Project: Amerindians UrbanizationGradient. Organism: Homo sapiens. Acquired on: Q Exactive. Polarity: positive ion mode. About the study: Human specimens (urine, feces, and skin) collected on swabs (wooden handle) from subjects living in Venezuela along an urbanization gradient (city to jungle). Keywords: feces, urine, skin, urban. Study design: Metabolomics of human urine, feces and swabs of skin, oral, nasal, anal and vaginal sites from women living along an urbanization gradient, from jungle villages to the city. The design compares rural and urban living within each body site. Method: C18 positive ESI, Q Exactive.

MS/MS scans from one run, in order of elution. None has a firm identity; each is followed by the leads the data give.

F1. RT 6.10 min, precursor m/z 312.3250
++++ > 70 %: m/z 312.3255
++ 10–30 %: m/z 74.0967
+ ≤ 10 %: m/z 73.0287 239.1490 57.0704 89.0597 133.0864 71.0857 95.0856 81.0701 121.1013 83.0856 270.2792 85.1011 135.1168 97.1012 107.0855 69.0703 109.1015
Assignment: Composition C20H42NO+; not identified further. This scan alone may not settle the call. Estimated probability 0.94.
Assigned peaks: 57.0704 C4H9+; 69.0703 C5H9+; 71.0857 C5H11+; 74.0967 C4H12N+; 81.0701 C6H9+; 83.0856 C6H11+; 85.1011 C6H13+; 95.0856 C7H11+; 97.1012 C7H13+; 107.0855 C8H11+; 109.1015 C8H13+; 135.1168 C10H15+; 270.2792 C17H36NO+ loss of C3H6; 312.3255 C20H42NO+ precursor

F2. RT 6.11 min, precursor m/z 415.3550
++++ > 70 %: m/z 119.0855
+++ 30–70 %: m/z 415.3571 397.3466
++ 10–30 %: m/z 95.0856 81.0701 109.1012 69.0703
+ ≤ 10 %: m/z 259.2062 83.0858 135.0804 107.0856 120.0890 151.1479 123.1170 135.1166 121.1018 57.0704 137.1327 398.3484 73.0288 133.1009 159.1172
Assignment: C28H47O2+; most likely C28H46O2 as [M+H]+. No structure assigned. This scan alone may not settle the call. Estimated probability 0.79.
Assigned peaks: 57.0704 C4H9+; 69.0703 C5H9+; 81.0701 C6H9+; 83.0858 C6H11+; 95.0856 C7H11+; 107.0856 C8H11+; 109.1012 C8H13+; 119.0855 C9H11+; 123.1170 C9H15+; 135.0804 C9H11O+; 135.1166 C10H15+; 151.1479 C11H19+; 259.2062 C18H27O+; 397.3466 C28H45O+ loss of H2O; 415.3571 C28H47O2+ precursor
Chance of each structure for C28H46O2 [M+H]+: 7-Ketocampesterol, CC(C)C(C)CCC(C)C1CCC2C3C(=O)C=C4CC(O)CCC4(C)C3CCC12C, p=0.07; CC(C)C(C)CCC(C)C1CCC2C3C(C=O)=C4CC(O)CCC4(C)C3CCC12C, p=0.06; CCC(CCCC1CCC2C3C(=O)C=C4CC(O)CCC4(C)C3CCC12C)C(C)C, p=0.06; CC(CCCC(C)(C)C)C1CCC2C3C(=O)C=C4CC(O)CCC4(C)C3CCC12C, p=0.03; something else, p=0.78

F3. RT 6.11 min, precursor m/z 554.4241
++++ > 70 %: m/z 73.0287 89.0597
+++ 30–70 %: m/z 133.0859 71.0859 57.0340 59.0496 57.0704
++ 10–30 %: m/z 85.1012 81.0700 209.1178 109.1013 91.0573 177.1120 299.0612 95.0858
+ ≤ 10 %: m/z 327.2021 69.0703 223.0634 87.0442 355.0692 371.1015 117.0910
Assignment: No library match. Formula candidates: C28H60NO9+ (score 0.28, explains 89%). By mass alone: 109.1013 C8H13+, 95.0858 C7H11+, 89.0597 C4H9O2+, 87.0442 C4H7O2+, 85.1012 C6H13+, 81.0700 C6H9+, 73.0287 C3H5O2+, 71.0859 C5H11+, 69.0703 C5H9+, 59.0496 C3H7O+, 57.0704 C4H9+, 57.0340 C3H5O+. Possible markers: 89.0597 (polyethylene glycol unit).

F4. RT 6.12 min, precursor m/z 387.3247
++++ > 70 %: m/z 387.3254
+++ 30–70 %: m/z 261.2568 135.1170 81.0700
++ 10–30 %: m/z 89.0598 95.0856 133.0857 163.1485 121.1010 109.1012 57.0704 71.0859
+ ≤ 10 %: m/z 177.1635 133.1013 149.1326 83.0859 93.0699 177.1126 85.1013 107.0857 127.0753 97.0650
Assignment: Best ion formula, uncertain: C26H43O2+. Estimated probability 0.62.
Assigned peaks: 57.0704 C4H9+; 71.0859 C5H11+; 81.0700 C6H9+; 83.0859 C6H11+; 85.1013 C6H13+; 93.0699 C7H9+; 95.0856 C7H11+; 97.0650 C6H9O+; 107.0857 C8H11+; 109.1012 C8H13+; 127.0753 C7H11O2+; 133.1013 C10H13+; 135.1170 C10H15+; 149.1326 C11H17+; 163.1485 C12H19+; 177.1635 C13H21+; 261.2568 C19H33+; 387.3254 C26H43O2+ precursor

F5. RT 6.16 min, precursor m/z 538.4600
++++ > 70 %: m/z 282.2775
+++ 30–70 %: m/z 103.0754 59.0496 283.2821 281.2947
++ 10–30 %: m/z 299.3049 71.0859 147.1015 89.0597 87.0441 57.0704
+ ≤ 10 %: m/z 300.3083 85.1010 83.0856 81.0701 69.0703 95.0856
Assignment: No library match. Formula: undetermined. By mass alone: 89.0597 C4H9O2+, 87.0441 C4H7O2+, 85.1010 C6H13+, 71.0859 C5H11+, 59.0496 C3H7O+, 57.0704 C4H9+.

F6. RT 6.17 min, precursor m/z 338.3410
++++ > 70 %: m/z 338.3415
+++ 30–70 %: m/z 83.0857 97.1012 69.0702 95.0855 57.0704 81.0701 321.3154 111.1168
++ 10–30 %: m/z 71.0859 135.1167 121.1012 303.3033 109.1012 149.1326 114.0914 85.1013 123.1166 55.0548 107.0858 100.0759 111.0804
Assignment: C22H44NO+; most likely C22H43NO as [M+H]+. No structure assigned. Likely class: Fatty Acyls. Estimated probability 0.94.
Assigned peaks: 55.0548 C4H7+; 57.0704 C4H9+; 69.0702 C5H9+; 71.0859 C5H11+; 81.0701 C6H9+; 83.0857 C6H11+; 85.1013 C6H13+; 95.0855 C7H11+; 97.1012 C7H13+; 100.0759 C5H10NO+; 107.0858 C8H11+; 109.1012 C8H13+; 111.0804 C7H11O+; 111.1168 C8H15+; 114.0914 C6H12NO+; 123.1166 C9H15+; 135.1167 C10H15+; 149.1326 C11H17+; 303.3033 C22H39+ loss of H2O + NH3; 321.3154 C22H41O+ loss of NH3; 338.3415 C22H44NO+ precursor

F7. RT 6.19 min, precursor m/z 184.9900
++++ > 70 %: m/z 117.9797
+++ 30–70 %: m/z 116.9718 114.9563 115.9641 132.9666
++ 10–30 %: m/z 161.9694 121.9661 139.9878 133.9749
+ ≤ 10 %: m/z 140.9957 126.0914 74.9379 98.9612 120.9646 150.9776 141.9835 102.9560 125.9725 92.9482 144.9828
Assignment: Reads as inorganic or metal-containing ion. Estimated probability 0.80.

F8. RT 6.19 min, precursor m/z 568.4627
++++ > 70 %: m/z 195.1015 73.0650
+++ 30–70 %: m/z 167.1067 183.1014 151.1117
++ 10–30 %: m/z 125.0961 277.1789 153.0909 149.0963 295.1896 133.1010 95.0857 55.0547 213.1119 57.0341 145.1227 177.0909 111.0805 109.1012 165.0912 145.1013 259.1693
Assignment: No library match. Formula: undetermined. By mass alone: 145.1227 C8H17O2+, 145.1013 C11H13+, 133.1010 C10H13+, 109.1012 C8H13+, 95.0857 C7H11+, 57.0341 C3H5O+, 55.0547 C4H7+.

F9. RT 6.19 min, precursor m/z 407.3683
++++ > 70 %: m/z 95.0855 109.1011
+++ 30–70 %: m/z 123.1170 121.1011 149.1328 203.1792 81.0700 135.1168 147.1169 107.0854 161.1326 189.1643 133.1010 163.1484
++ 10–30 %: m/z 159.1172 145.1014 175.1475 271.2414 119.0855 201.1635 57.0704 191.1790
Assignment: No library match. Formula candidates: C30H47+ (score 0.70, explains 100%). Assuming C30H47+: peaks explained: 271.2414 C20H31+, 203.1792 C15H23+, 201.1635 C15H21+, 191.1790 C14H23+, 189.1643 C14H21+, 175.1475 C13H19+, 163.1484 C12H19+, 161.1326 C12H17+, 159.1172 C12H15+, 149.1328 C11H17+, 147.1169 C11H15+, 145.1014 C11H13+, 135.1168 C10H15+, 133.1010 C10H13+, 123.1170 C9H15+, 119.0855 C9H11+, 109.1011 C8H13+, 107.0854 C8H11+, 95.0855 C7H11+, 81.0700 C6H9+, 57.0704 C4H9+.

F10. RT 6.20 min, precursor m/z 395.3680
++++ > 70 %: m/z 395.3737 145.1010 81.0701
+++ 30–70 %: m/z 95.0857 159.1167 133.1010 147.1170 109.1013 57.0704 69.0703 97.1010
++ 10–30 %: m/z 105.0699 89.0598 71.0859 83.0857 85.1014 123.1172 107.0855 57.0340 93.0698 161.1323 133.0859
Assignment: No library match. Formula: undetermined. By mass alone: 161.1323 C12H17+, 159.1167 C12H15+, 147.1170 C11H15+, 145.1010 C11H13+, 133.1010 C10H13+, 123.1172 C9H15+, 109.1013 C8H13+, 107.0855 C8H11+, 105.0699 C8H9+, 97.1010 C7H13+, 95.0857 C7H11+, 93.0698 C7H9+, 89.0598 C4H9O2+, 85.1014 C6H13+, 83.0857 C6H11+, 81.0701 C6H9+, 71.0859 C5H11+, 69.0703 C5H9+, 57.0704 C4H9+, 57.0340 C3H5O+. Possible markers: 89.0598 (polyethylene glycol unit).

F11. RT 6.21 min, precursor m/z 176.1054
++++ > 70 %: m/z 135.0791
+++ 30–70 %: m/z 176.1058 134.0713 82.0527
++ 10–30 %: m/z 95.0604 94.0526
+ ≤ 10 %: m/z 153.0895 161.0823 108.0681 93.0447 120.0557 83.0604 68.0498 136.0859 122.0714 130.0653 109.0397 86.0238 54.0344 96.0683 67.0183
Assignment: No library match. Formula: undetermined.

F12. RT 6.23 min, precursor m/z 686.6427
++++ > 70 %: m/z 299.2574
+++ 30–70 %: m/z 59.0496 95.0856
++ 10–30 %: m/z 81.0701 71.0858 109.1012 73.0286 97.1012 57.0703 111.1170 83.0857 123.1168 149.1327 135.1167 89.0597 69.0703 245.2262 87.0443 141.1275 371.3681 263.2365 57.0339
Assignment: C45H84NO3+; most likely C45H80O3 as [M+NH4]+. No structure assigned. Likely class: Steroids and steroid derivatives. Estimated probability 0.75.
Assigned peaks: 57.0339 C3H5O+; 57.0703 C4H9+; 59.0496 C3H7O+; 69.0703 C5H9+; 71.0858 C5H11+; 73.0286 C3H5O2+; 81.0701 C6H9+; 83.0857 C6H11+; 87.0443 C4H7O2+; 95.0856 C7H11+; 97.1012 C7H13+; 109.1012 C8H13+; 111.1170 C8H15+; 123.1168 C9H15+; 135.1167 C10H15+; 141.1275 C9H17O+; 149.1327 C11H17+; 245.2262 C18H29+; 263.2365 C18H31O+; 299.2574 C18H35O3+; 371.3681 C27H47+

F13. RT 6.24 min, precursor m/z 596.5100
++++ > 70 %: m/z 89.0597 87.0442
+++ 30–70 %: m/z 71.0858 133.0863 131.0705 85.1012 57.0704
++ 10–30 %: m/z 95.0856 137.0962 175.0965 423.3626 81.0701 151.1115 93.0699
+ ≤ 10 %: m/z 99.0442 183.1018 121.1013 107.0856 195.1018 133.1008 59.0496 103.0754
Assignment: C32H70NO8+; most likely C32H66O8 as [M+NH4]+. No structure assigned. Likely class: Organooxygen compounds. This scan alone may not settle the call. Estimated probability 0.91.
Assigned peaks: 57.0704 C4H9+; 59.0496 C3H7O+; 71.0858 C5H11+; 81.0701 C6H9+; 85.1012 C6H13+; 87.0442 C4H7O2+; 93.0699 C7H9+; 95.0856 C7H11+; 99.0442 C5H7O2+; 103.0754 C5H11O2+; 107.0856 C8H11+; 131.0705 C6H11O3+; 133.1008 C10H13+; 137.0962 C9H13O+; 151.1115 C10H15O+; 175.0965 C8H15O4+; 183.1018 C10H15O3+; 195.1018 C11H15O3+
Chance of each structure for C32H66O8 [M+NH4]+: CCCCCCCCCCCCCCCCCCOCCOCCOCCOCCOCCOCCOCCO, p=0.46; something else, p=0.54

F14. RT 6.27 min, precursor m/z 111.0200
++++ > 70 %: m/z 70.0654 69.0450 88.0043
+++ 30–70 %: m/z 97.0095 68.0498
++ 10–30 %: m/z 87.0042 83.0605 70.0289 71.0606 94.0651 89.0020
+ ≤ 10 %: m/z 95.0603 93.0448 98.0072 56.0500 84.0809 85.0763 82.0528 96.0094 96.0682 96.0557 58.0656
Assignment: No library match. Formula: undetermined.

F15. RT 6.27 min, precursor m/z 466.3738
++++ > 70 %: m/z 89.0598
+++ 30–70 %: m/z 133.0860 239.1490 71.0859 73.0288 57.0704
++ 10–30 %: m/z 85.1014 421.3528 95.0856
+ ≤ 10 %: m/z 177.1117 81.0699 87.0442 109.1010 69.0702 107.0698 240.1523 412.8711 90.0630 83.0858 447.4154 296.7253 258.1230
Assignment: C24H52NO7+; most likely C24H48O7 as [M+NH4]+. No structure assigned. Estimated probability 0.89.
Assigned peaks: 57.0704 C4H9+; 69.0702 C5H9+; 71.0859 C5H11+; 73.0288 C3H5O2+; 81.0699 C6H9+; 85.1014 C6H13+; 87.0442 C4H7O2+; 95.0856 C7H11+; 107.0698 C4H11O3+; 109.1010 C8H13+; 239.1490 C10H23O6+; 421.3528 C23H49O6+ loss of CH3NO
Chance of each structure for C24H48O7 [M+NH4]+: CCCCCCCCCCCCCC(=O)OCCOCCOCCOCCOCCO, p=0.07; CCCCCCCCCCCCCOCCOCCOCCOCCOCCOC=O (in silico), p=0.07; CCCCCCCCCCCCOCCOCCOCCOCCOCCOC(C)=O, p=0.04; something else, p=0.82
